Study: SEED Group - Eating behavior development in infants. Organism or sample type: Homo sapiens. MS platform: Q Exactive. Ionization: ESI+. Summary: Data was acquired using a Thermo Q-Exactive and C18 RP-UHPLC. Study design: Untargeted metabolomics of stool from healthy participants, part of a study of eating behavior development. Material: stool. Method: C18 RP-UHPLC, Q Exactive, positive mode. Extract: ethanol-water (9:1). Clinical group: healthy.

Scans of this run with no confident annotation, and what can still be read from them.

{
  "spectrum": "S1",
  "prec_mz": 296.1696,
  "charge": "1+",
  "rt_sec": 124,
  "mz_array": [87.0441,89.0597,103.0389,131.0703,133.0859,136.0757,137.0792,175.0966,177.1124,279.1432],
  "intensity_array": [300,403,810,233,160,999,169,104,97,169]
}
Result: Tentative composition C12H26NO7+.
Annotated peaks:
- m/z 279.1432 C12H23O7+ (NH3 lost)
- m/z 177.1124 C8H17O4+
- m/z 175.0966 C8H15O4+
- m/z 131.0703 C6H11O3+
- m/z 103.0389 C4H7O3+
- m/z 89.0597 C4H9O2+
- m/z 87.0441 C4H7O2+

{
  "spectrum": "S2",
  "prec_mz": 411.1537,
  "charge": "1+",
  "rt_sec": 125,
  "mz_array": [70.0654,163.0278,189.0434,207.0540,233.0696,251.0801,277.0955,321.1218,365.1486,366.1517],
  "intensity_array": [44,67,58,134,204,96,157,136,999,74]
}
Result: Precursor loses CH2O2 to 365.1486. Formula candidates: C14H27N4O8S+ (95% of fragment height). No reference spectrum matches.

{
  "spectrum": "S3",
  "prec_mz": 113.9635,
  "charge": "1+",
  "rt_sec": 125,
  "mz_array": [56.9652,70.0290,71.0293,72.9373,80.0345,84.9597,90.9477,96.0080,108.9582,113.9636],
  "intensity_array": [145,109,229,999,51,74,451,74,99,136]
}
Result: Likely iron adduct ion: FeC2H4NO+.

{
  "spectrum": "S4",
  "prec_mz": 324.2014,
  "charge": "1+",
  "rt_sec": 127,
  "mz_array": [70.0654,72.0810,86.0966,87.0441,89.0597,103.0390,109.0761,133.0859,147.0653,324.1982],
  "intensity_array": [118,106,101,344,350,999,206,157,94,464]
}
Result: Tentatively Hexaethylene glycol, OCCOCCOCCOCCOCCOCCO (C12H26O7, [M+CH3CN+H]+). Another ion of the same compound would help confirm this.
Annotated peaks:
- m/z 324.1982 precursor
- m/z 147.0653 C6H11O4+
- m/z 103.0390 C4H7O3+
- m/z 89.0597 C4H9O2+
- m/z 87.0441 C4H7O2+
- m/z 86.0966 C5H12N+
- m/z 72.0810 C4H10N+
- m/z 70.0654 C4H8N+

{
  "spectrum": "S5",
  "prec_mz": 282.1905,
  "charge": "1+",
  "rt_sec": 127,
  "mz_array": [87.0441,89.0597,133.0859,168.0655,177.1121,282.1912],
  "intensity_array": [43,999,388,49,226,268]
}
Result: Likely 18-Crown-6, C1COCCOCCOCCOCCOCCO1 (C12H24O6, [M+NH4]+). Class: Organooxygen compounds.
Annotated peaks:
- m/z 282.1912 precursor
- m/z 177.1121 C8H17O4+
- m/z 89.0597 C4H9O2+
- m/z 87.0441 C4H7O2+
Structure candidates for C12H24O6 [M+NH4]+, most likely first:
- 18-Crown-6, C1COCCOCCOCCOCCOCCO1: 0.79
- something else: 0.21

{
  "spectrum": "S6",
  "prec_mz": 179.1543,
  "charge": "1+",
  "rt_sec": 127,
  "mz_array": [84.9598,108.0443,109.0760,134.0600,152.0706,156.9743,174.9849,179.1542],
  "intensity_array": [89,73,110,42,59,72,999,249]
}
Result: The ion is C11H19N2+. A better scan would help confirm this. Some main peaks are unassigned, so the spectrum may be mixed.

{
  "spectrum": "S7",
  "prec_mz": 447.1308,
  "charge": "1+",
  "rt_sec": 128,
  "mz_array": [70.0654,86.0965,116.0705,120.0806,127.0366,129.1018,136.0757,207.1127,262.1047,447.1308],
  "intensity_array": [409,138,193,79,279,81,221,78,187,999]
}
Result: Tentative composition C18H24N4NaO6S+. Another ion of the same compound would help confirm this.
Annotated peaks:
- m/z 447.1308 precursor
- m/z 262.1047 C12H17NNaO4+
- m/z 207.1127 C11H15N2O2+
- m/z 136.0757 C8H10NO+
- m/z 129.1018 C6H13N2O+
- m/z 127.0366 C4H8NaO3+
- m/z 120.0806 C8H10N+
- m/z 116.0705 C5H10NO2+
- m/z 86.0965 C5H12N+
- m/z 70.0654 C4H8N+

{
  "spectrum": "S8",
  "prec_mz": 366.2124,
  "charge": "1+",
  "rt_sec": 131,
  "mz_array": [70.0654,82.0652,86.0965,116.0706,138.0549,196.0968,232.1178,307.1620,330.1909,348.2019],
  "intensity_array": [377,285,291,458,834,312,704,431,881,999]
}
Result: Likely formula C17H27N5O4 ([M+H]+, ion C17H28N5O4+). A better scan would help confirm this.
Annotated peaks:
- m/z 348.2019 C17H26N5O3+ (H2O lost)
- m/z 330.1909 C17H24N5O2+ (2 H2O lost)
- m/z 196.0968 C10H14NO3+
- m/z 138.0549 C7H8NO2+
- m/z 116.0706 C5H10NO2+
- m/z 86.0965 C5H12N+
- m/z 82.0652 C5H8N+
- m/z 70.0654 C4H8N+
Structure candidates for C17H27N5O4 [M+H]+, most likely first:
- CCC(C)C(NC(=O)C(N)Cc1cnc[nH]1)C(=O)N1CCCC1C(=O)O: 0.11
- CC(C)CC(NC(=O)C(N)Cc1cnc[nH]1)C(=O)N1CCCC1C(=O)O: 0.10
- something else: 0.79

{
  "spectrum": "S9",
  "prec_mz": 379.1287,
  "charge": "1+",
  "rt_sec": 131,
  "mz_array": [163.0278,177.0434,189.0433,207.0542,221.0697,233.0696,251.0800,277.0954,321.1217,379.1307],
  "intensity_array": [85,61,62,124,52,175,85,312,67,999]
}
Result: Reads as metal adduct ion.

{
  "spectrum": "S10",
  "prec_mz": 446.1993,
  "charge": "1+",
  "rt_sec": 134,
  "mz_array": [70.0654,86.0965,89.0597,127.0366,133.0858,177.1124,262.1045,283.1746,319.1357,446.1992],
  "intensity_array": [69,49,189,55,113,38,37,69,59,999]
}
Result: By mass alone: 89.0597 C4H9O2+, 86.0965 C5H12N+, 70.0654 C4H8N+. Formula candidates: C18H33NNaO10+ (97% of fragment height). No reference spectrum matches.

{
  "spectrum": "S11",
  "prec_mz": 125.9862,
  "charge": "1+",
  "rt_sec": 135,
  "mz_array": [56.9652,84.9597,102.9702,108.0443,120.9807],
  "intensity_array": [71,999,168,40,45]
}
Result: Likely calcium adduct ion: CaC3H4NO2+.

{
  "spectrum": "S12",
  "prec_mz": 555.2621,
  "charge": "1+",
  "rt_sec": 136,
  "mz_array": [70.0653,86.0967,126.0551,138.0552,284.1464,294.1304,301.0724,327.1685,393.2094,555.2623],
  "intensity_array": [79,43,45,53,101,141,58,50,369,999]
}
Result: Precursor loses C6H10O5 to 393.2094. By mass alone: 138.0552 C7H8NO2+, 126.0551 C6H8NO2+, 86.0967 C5H12N+, 70.0653 C4H8N+. Formula: undetermined. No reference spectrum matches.

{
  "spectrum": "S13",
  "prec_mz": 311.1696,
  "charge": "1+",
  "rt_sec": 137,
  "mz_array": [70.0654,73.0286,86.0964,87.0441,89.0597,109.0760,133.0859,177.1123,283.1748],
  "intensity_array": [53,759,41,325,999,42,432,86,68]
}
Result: Tentatively O=COCCOCCOCCOCCOCCOCCO (C13H26O8, [M+H]+).
Annotated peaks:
- m/z 283.1748 C12H27O7+ (CO lost)
- m/z 177.1123 C8H17O4+
- m/z 89.0597 C4H9O2+
- m/z 87.0441 C4H7O2+
- m/z 73.0286 C3H5O2+
Structure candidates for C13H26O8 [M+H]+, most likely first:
- O=COCCOCCOCCOCCOCCOCCO: 0.53
- O=C(O)CCOCCOCCOCCOCCOCCO: 0.05
- something else: 0.42

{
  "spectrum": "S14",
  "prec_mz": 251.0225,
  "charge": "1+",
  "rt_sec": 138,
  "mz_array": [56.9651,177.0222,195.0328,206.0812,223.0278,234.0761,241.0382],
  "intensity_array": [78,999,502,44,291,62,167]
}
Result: Likely calcium adduct ion: CaC10H11O5+.

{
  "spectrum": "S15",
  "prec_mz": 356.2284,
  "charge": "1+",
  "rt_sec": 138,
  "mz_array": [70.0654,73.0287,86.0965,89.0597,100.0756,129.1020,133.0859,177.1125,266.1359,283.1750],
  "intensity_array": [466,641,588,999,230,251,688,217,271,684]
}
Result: By mass alone: 100.0756 C5H10NO+, 89.0597 C4H9O2+, 86.0965 C5H12N+, 73.0287 C3H5O2+, 70.0654 C4H8N+. Formula candidates: C15H34NO8+ (81% of fragment height). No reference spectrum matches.

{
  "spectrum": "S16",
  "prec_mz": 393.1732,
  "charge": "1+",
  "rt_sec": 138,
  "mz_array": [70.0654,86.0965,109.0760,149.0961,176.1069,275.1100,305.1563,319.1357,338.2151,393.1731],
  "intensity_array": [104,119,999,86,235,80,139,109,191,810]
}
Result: By mass alone: 149.0961 C10H13O+, 109.0760 C6H9N2+, 86.0965 C5H12N+, 70.0654 C4H8N+. Formula: undetermined. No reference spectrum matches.

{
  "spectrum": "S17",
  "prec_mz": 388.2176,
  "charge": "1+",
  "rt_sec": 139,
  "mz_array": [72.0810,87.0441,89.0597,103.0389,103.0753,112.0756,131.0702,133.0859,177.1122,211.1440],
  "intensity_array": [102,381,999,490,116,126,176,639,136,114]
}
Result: Tentative composition C15H34NO10+.
Annotated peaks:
- m/z 177.1122 C8H17O4+
- m/z 131.0702 C6H11O3+
- m/z 103.0753 C5H11O2+
- m/z 103.0389 C4H7O3+
- m/z 89.0597 C4H9O2+
- m/z 87.0441 C4H7O2+
Structure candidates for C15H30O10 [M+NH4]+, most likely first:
- O=C(O)OCCOCCOCCOCCOCCOCCOCCO: 0.11
- something else: 0.89

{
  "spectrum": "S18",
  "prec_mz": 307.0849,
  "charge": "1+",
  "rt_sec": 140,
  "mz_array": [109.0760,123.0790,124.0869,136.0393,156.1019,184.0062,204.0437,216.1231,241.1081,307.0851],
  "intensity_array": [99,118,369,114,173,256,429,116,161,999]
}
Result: Tentatively Cc1cc(C)nc(NS(=O)(=O)c2ccc(NC=O)cc2)n1 (C13H14N4O3S, [M+H]+). Class: Benzene and substituted derivatives.
Annotated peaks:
- m/z 307.0851 precursor
- m/z 241.1081 C13H13N4O+ (H2O2S lost)
- m/z 204.0437 C6H10N3O3S+
- m/z 184.0062 C7H6NO3S+
- m/z 136.0393 C7H6NO2+
- m/z 124.0869 C6H10N3+
- m/z 123.0790 C6H9N3+•
- m/z 109.0760 C6H9N2+
Structure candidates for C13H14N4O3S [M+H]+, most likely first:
- Cc1cc(C)nc(NS(=O)(=O)c2ccc(NC=O)cc2)n1: 0.70
- something else: 0.30

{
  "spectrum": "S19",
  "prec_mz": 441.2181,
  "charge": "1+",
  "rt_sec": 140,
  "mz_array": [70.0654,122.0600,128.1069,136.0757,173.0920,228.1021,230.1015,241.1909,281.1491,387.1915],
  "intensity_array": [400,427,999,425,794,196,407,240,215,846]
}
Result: By mass alone: 173.0920 C7H13N2O3+, 136.0757 C8H10NO+, 128.1069 C7H14NO+, 122.0600 C7H8NO+, 70.0654 C4H8N+. Formula: undetermined. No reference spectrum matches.

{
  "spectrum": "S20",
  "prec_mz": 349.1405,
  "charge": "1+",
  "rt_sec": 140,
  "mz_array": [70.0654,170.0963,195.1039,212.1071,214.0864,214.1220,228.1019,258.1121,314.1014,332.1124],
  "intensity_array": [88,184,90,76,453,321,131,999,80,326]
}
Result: Likely calcium adduct ion: CaC13H27NO7+.

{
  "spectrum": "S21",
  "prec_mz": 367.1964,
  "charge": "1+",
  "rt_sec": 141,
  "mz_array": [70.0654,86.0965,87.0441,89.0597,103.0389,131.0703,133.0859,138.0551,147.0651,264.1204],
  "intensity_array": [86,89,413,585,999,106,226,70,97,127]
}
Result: Likely formula C16H30O9 ([M+H]+, ion C16H31O9+).
Annotated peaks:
- m/z 147.0651 C6H11O4+
- m/z 131.0703 C6H11O3+
- m/z 103.0389 C4H7O3+
- m/z 89.0597 C4H9O2+
- m/z 87.0441 C4H7O2+
Structure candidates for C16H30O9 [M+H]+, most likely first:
- O=C1COCCOCCOCCOCCOCCOCCOCCO1 (in silico): 0.17
- something else: 0.83

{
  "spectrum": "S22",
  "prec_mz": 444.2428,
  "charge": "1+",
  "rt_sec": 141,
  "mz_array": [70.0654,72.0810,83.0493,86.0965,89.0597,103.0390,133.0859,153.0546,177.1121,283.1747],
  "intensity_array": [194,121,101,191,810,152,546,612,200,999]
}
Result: Tentative composition C18H38NO11+.
Annotated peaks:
- m/z 283.1747 C12H27O7+
- m/z 177.1121 C8H17O4+
- m/z 153.0546 C8H9O3+
- m/z 103.0390 C4H7O3+
- m/z 89.0597 C4H9O2+
- m/z 83.0493 C5H7O+
Structure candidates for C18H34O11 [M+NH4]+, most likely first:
- O=C(O)CCOCCOCCOCCOCCOCCOCCOCCC(=O)O: 0.30
- something else: 0.70

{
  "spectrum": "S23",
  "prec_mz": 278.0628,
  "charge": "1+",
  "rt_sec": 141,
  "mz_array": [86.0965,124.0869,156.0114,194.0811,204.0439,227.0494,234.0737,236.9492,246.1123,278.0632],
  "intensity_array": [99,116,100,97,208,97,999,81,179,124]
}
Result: Likely formula C11H13NO6 ([M+Na]+, ion C11H13NNaO6+). Another ion of the same compound would help confirm this.
Annotated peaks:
- m/z 278.0632 precursor
- m/z 234.0737 C10H13NNaO4+ (CO2 lost)
- m/z 194.0811 C10H12NO3+ (CHNaO3 lost)

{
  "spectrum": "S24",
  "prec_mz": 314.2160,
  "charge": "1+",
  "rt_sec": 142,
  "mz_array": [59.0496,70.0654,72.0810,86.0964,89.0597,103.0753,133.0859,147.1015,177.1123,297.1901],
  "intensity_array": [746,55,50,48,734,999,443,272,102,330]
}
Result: Likely hexaethylene glycol monomethyl ether, COCCOCCOCCOCCOCCOCCO (C13H28O7, [M+NH4]+). Class: Organooxygen compounds.
Annotated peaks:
- m/z 297.1901 C13H29O7+ (NH3 lost)
- m/z 147.1015 C7H15O3+ (piece *CCOCCOCCOC)
- m/z 103.0753 C5H11O2+ (piece *CCOCCOC)
- m/z 89.0597 C4H9O2+
- m/z 59.0496 C3H7O+
Structure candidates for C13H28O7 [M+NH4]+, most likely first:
- hexaethylene glycol monomethyl ether, COCCOCCOCCOCCOCCOCCO: 0.78
- something else: 0.22

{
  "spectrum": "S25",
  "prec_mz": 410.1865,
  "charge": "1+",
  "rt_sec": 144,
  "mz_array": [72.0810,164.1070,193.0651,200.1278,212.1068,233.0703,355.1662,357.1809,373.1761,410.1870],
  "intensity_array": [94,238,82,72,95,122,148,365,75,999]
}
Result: By mass alone: 164.1070 C10H14NO+, 72.0810 C4H10N+. Formula: undetermined. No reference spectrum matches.

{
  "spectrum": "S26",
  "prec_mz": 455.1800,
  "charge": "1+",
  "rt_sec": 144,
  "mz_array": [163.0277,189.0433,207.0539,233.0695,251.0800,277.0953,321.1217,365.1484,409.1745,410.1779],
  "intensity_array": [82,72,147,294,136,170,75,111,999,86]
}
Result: Reads as metal adduct ion.

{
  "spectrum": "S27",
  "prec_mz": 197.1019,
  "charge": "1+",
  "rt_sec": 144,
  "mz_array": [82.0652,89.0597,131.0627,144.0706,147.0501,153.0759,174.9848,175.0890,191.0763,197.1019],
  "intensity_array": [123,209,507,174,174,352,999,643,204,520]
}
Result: By mass alone: 89.0597 C4H9O2+, 82.0652 C5H8N+. Formula: undetermined. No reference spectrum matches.

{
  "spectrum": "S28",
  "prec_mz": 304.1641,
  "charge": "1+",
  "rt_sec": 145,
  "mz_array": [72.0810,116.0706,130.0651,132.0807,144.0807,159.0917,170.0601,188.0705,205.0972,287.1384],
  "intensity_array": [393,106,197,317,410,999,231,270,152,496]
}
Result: Likely Val-trp, CC(C)C(N)C(=O)NC(Cc1c[nH]c2ccccc12)C(=O)O or a close isomer (C16H21N3O3, [M+H]+). Class: Carboxylic acids and derivatives.
Annotated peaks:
- m/z 287.1384 C16H19N2O3+ (NH3 lost)
- m/z 205.0972 C11H13N2O2+ (C5H9NO lost)
- m/z 188.0705 C11H10NO2+
- m/z 170.0601 C11H8NO+
- m/z 159.0917 C10H11N2+
- m/z 144.0807 C10H10N+
- m/z 132.0807 C9H10N+
- m/z 130.0651 C9H8N+
- m/z 116.0706 C5H10NO2+
- m/z 72.0810 C4H10N+
Structure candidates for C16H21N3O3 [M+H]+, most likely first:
- Val-trp, CC(C)C(N)C(=O)NC(Cc1c[nH]c2ccccc12)C(=O)O: 0.73
- tryptophylvaline, CC(C)C(NC(=O)C(N)Cc1c[nH]c2ccccc12)C(=O)O: 0.04
- 2-(2-aminopentanoylamino)-3-(1H-indol-3-yl)propanoic acid, CCCC(N)C(=O)NC(Cc1c[nH]c2ccccc12)C(=O)O: 0.03
- something else: 0.20

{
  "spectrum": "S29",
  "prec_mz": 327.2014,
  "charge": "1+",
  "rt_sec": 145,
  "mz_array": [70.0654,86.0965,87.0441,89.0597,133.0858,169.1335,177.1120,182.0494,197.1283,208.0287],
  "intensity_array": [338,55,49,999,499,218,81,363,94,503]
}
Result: By mass alone: 169.1335 C9H17N2O+, 89.0597 C4H9O2+, 86.0965 C5H12N+, 70.0654 C4H8N+. Formula: undetermined. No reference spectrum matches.

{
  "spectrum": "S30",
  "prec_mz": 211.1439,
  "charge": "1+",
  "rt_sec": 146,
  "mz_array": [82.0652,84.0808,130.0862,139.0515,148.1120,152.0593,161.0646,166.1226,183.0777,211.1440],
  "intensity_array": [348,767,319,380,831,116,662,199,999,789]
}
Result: Likely formula C11H18N2O2 ([M+H]+, ion C11H19N2O2+). Class: Carboxylic acids and derivatives.
Annotated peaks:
- m/z 211.1440 precursor
- m/z 166.1226 C10H16NO+ (CH3NO lost)
- m/z 148.1120 C10H14N+ (CH5NO2 lost)
- m/z 130.0862 C6H12NO2+ (C5H7N lost)
- m/z 84.0808 C5H10N+
- m/z 82.0652 C5H8N+

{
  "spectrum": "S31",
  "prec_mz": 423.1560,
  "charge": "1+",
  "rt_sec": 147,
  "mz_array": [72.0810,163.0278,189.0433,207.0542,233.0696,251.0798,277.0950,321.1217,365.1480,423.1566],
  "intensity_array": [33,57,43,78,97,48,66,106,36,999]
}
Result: By mass alone: 72.0810 C4H10N+. Formula: undetermined. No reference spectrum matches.

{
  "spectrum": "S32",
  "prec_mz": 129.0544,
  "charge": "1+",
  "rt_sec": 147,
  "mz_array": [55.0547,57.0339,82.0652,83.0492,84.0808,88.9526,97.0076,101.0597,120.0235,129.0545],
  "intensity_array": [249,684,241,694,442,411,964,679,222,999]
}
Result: Precursor loses CO to 101.0597, CH2O2 to 83.0492, C2H2O3 to 55.0547. By mass alone: 101.0597 C5H9O2+, 83.0492 C5H7O+, 57.0339 C3H5O+, 55.0547 C4H7+. Formula: undetermined. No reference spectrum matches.

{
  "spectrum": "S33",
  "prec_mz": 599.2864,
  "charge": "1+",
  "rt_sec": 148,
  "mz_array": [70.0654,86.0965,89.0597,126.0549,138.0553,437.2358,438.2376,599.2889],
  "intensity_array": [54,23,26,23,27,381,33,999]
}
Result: Precursor loses C6H10O5 to 437.2358. By mass alone: 138.0553 C7H8NO2+, 126.0549 C6H8NO2+, 89.0597 C4H9O2+, 86.0965 C5H12N+, 70.0654 C4H8N+. Formula: undetermined. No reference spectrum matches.

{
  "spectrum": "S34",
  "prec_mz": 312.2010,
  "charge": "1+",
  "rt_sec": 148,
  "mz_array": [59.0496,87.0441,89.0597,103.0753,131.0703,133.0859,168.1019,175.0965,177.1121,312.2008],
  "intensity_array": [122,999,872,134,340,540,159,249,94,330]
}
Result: Likely formula C13H26O7 ([M+NH4]+, ion C13H30NO7+).
Annotated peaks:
- m/z 312.2008 precursor
- m/z 177.1121 C8H17O4+
- m/z 168.1019 C9H14NO2+
- m/z 131.0703 C6H11O3+
- m/z 103.0753 C5H11O2+
- m/z 89.0597 C4H9O2+
- m/z 87.0441 C4H7O2+
- m/z 59.0496 C3H7O+
Structure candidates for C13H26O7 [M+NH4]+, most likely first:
- COCCOCCOCCOCCOCCC(=O)OC: 0.29
- OCCOCCOCCOCCOCCOCC1CO1: 0.04
- COCCOCCOCCOCCOCCOCC=O: 0.04
- something else: 0.63
